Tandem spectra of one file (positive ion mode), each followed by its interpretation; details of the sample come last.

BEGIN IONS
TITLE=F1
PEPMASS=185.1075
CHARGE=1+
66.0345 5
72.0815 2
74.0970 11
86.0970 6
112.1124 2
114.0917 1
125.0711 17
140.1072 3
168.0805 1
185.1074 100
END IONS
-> Ion C12H13N2+, likely [M+H]+ of C12H12N2; structure open. RT 3.2 min.

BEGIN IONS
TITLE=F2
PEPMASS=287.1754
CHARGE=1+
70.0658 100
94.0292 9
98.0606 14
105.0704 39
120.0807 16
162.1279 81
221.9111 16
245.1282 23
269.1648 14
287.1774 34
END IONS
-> Ion C17H23N2O2+, likely [M+H]+ of C17H22N2O2; structure open. Estimated probability 0.86. RT 3.2 min.
Assigned peaks: m/z 70.0658 C4H8N+; m/z 94.0292 C5H4NO+ (loss of C12H19NO); m/z 98.0606 C5H8NO+ (loss of C12H15NO); m/z 105.0704 C8H9+ (loss of C9H14N2O2); m/z 120.0807 C8H10N+ (loss of C9H13NO2); m/z 162.1279 C11H16N+ (loss of C6H7NO2); m/z 245.1282 C14H17N2O2+ (loss of C3H6); m/z 269.1648 C17H21N2O+ (loss of H2O); m/z 287.1774 C17H23N2O2+ (precursor)

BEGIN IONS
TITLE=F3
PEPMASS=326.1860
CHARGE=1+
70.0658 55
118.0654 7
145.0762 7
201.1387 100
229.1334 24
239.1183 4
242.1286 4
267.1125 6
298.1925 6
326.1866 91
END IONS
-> Ion C19H24N3O2+, likely [M+H]+ of C19H23N3O2; structure open. Class: Carboxylic acids and derivatives. Estimated probability 0.74. RT 3.2 min.
Assigned peaks: m/z 70.0658 C4H8N+; m/z 118.0654 C8H8N+; m/z 145.0762 C9H9N2+ (loss of C10H15NO2); m/z 201.1387 C13H17N2+ (loss of C6H7NO2); m/z 229.1334 C14H17N2O+ (loss of C5H7NO); m/z 242.1286 C14H16N3O+ (loss of C5H8O); m/z 267.1125 C16H15N2O2+ (loss of C3H9N); m/z 298.1925 C18H24N3O+ (loss of CO); m/z 326.1866 C19H24N3O2+ (precursor)
Possible structures for C19H23N3O2 [M+H]+ (probability): CC(C)CC1(c2c[nH]c3ccccc23)NC(=O)C2CCCN2C1=O: 0.13; other: 0.87

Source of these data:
Species: Bacillus subtilis
Study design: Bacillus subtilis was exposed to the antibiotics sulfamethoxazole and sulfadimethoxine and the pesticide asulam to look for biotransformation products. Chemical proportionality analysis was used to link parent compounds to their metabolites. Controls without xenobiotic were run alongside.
Sample: treatment: untreated control
Data set: ChemProp2-Xenobiotic Metabolism
Repository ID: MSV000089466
